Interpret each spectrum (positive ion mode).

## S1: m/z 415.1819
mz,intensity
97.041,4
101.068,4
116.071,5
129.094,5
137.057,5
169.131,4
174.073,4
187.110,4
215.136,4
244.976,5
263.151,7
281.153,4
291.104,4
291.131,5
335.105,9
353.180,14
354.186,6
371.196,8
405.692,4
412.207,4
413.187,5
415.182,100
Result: Ion formula probably C17H27N4O8+. This ion alone may not settle the call. RT 2.1 min.

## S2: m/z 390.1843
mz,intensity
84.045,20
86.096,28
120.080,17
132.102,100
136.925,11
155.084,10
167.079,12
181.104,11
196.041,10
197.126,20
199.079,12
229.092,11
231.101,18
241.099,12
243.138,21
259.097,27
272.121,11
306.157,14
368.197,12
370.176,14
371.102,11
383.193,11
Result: Precursor loses HF to 370.176. Low-mass fragments fit 132.102 C6H14NO2+, 120.080 C8H10N+, 86.096 C5H12N+. Often a marker: 120.080 (phenylalanine immonium), 86.096 (leucine or isoleucine immonium); isomers are possible. Formula candidates: C20H28N3O3S+ (score 0.21, explains 56%). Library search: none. RT 2.2 min.

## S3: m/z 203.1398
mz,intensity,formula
86.097,100,C5H12N+
118.086,8,C5H12NO2+
122.973,9,
124.040,8,
126.089,7,
141.090,6,C8H13O2+
142.090,8,
143.031,6,
144.061,6,
158.044,7,
168.063,10,
169.090,9,
174.091,6,
177.949,6,
Result: C9H19N2O3+; most likely C9H18N2O3 as [M+H]+. No structure assigned. Class: Carboxylic acids and derivatives. This scan alone may not settle the call. RT 0.6 min.

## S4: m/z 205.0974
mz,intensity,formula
100.993,3,
118.063,6,
132.079,6,
142.065,4,
143.073,4,
144.075,4,
146.060,27,C9H8NO+
147.065,3,
159.090,5,
160.076,2,
170.059,6,C11H8NO+
188.070,100,C11H10NO2+
189.074,13,
205.097,9,precursor
Result: [M+H]+ of C11H12N2O2, probably Tryptophan, NC(Cc1c[nH]c2ccccc12)C(=O)O. Class: Indoles and derivatives. This scan alone may not settle the call. RT 1.9 min.
Ranked candidates for C11H12N2O2 [M+H]+: Tryptophan, NC(Cc1c[nH]c2ccccc12)C(=O)O: 0.87; something else: 0.13

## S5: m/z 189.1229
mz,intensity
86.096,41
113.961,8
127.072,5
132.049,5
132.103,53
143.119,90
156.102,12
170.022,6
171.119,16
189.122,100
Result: Ion formula C8H17N2O3+; adduct and structure open. This scan alone may not settle the call. RT 1.1 min.

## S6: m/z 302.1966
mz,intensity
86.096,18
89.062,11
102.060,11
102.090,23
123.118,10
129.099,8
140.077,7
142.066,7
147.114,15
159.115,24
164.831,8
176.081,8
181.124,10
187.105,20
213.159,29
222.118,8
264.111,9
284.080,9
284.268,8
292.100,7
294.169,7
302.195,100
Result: Ion formula probably C15H28NO5+. This scan alone may not settle the call. RT 2.0 min.

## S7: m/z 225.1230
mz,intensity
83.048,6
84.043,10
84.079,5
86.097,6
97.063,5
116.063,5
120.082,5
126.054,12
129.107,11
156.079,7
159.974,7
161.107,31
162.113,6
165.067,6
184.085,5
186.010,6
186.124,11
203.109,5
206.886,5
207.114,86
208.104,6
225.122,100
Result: Ion formula probably C11H17N2O3+. RT 2.1 min.

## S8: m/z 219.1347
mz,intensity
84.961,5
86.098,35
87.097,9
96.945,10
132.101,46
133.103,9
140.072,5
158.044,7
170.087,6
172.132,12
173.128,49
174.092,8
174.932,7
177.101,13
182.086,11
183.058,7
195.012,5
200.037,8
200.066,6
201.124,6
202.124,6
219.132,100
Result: Ion formula probably C9H19N2O4+. RT 0.9 min.

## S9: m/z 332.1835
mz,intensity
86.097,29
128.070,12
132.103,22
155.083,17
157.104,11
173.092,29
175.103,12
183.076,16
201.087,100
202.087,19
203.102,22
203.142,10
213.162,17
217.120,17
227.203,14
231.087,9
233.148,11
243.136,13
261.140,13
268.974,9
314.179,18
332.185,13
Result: Ion formula probably C17H27NNaO4+. RT 2.1 min.

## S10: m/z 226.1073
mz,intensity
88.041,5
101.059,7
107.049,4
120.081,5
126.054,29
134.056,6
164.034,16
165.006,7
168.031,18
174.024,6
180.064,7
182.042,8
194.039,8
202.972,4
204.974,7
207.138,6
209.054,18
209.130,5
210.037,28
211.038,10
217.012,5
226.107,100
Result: Ion formula probably C11H16NO4+. RT 1.9 min.

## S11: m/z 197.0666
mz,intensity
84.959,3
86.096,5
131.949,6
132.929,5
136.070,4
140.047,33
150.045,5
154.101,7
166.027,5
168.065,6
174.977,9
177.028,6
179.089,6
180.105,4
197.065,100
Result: Ion formula probably C7H9N4O3+. RT 1.9 min.

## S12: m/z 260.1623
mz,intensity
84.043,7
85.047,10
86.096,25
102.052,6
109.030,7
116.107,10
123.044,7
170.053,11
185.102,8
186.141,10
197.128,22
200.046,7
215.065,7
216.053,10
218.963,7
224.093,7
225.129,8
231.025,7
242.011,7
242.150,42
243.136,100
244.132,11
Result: Precursor loses NH3 to 243.136, H2O to 242.150. Low-mass fragments fit 123.044 C7H7O2+, 116.107 C6H14NO+, 86.096 C5H12N+. Often a marker: 86.096 (leucine or isoleucine immonium); isomers are possible. Formula: undetermined. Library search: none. RT 1.1 min.

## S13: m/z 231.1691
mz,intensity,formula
79.057,3,
86.096,38,C5H12N+
87.101,5,
98.024,2,C4H4NO2+
116.070,13,C5H10NO2+
117.937,3,
118.069,3,
118.084,4,
120.063,2,
132.100,15,
133.108,2,
170.172,2,
184.133,2,C10H18NO2+
185.168,11,
188.054,2,
192.087,2,
197.103,3,
201.045,2,
207.064,3,
213.159,4,C11H21N2O2+
215.092,2,
231.170,100,precursor
Result: C11H23N2O3+; most likely C11H22N2O3 as [M+H]+. No structure assigned. Class: Carboxylic acids and derivatives. This scan alone may not settle the call. RT 2.0 min.
Ranked candidates for C11H22N2O3 [M+H]+: Valylleucine, CC(C)CC(NC(=O)C(N)C(C)C)C(=O)O: 0.20; ValylIsoleucine, CCC(C)C(NC(=O)C(N)C(C)C)C(=O)O: 0.09; Leucylvaline, CC(C)CC(N)C(=O)NC(C(=O)O)C(C)C: 0.04; something else: 0.67

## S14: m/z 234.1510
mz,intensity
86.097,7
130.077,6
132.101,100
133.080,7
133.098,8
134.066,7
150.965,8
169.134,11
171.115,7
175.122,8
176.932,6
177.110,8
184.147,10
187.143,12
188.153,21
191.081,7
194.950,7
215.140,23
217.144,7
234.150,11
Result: Low-mass fragments fit 132.101 C6H14NO2+, 86.097 C5H12N+. Formula: undetermined. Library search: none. RT 1.2 min.

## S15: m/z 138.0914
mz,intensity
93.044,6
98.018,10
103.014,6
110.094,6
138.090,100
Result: Ion formula probably C8H12NO+. RT 1.1 min.

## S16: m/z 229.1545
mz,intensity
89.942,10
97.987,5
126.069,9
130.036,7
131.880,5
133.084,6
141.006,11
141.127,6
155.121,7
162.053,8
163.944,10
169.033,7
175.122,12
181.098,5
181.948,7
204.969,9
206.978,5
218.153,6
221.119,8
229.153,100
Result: Ion formula C11H21N2O3+; adduct and structure open. This scan alone may not settle the call. RT 1.4 min.

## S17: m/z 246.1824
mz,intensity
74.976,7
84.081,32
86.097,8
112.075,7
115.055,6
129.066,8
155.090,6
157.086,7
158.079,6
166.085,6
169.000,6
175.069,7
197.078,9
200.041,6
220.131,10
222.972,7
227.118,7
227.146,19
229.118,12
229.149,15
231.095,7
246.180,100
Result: Low-mass fragments fit 84.081 C5H10N+. Often a marker: 84.081 (lysine or pipecolate immonium); isomers are possible. Formula: undetermined. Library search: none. RT 0.7 min.

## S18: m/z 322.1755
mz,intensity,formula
84.047,2,
118.050,2,
124.076,5,C7H10NO+
136.076,21,C8H10NO+
146.091,3,
163.089,4,
164.070,79,C9H10NO2+
165.073,4,
181.098,7,
182.080,100,C9H12NO3+
183.089,4,
191.127,2,
201.123,3,
205.092,4,
214.118,2,
258.207,3,
275.097,2,
303.129,5,
304.145,3,
305.144,4,
320.117,3,
320.147,2,
Result: Ion formula probably C16H24N3O4+. RT 2.2 min.

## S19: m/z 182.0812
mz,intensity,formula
86.103,3,
93.068,2,
97.967,2,
107.082,2,
110.070,3,
113.964,3,
122.054,2,
125.075,4,
129.974,3,
135.103,3,
136.075,36,C8H10NO+
137.079,5,
141.958,7,
158.094,2,
159.971,5,
164.070,100,C9H10NO2+
165.074,10,
166.104,2,
172.119,2,
179.044,3,
180.042,3,
182.080,16,precursor
Result: C9H12NO3+; most likely C9H11NO3 as [M+H]+. No structure assigned. This scan alone may not settle the call. RT 2.2 min.

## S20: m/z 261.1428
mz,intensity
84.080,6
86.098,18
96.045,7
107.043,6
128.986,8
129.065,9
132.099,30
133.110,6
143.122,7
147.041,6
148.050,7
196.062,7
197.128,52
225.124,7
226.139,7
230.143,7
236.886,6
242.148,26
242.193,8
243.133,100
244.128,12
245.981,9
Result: Low-mass fragments fit 129.065 C5H9N2O2+, 84.080 C5H10N+. Formula: undetermined. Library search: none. RT 1.2 min.

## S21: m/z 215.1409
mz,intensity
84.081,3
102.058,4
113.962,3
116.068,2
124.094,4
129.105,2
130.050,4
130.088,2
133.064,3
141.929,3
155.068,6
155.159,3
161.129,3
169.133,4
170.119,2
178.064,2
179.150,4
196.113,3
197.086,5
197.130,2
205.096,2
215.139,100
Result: Precursor loses H2O to 197.130, CH3NO to 170.119. Formula: undetermined. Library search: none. RT 0.6 min.

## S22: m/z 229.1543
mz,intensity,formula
79.916,2,
86.096,57,C5H12N+
87.043,2,
87.101,3,
110.107,2,
116.069,62,C5H10NO2+
117.075,8,
125.020,2,
127.049,3,C5H7N2O2+
137.090,3,
165.088,3,
175.085,3,
181.949,3,
182.135,3,
185.164,4,C10H21N2O+
206.148,4,
210.078,6,
211.069,3,
212.063,3,
212.102,3,
216.107,4,
229.154,100,precursor
Result: C11H21N2O3+; most likely C11H20N2O3 as [M+H]+. No structure assigned. Class: Carboxylic acids and derivatives. This scan alone may not settle the call. RT 2.0 min.
Ranked candidates for C11H20N2O3 [M+H]+: H-Ile-Pro-OH, CCC(C)C(N)C(=O)N1CCCC1C(=O)O: 0.09; Leucylproline, CC(C)CC(N)C(=O)N1CCCC1C(=O)O: 0.07; something else: 0.84

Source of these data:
Organism: Homo sapiens
Mass spectrometer: maXis impact HD
Material: stool (fecal swab)
Extract: 90% ethanol-water
Method: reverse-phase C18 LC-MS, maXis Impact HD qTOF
Project: American Gut Phase 1 - Metabolomics
Repository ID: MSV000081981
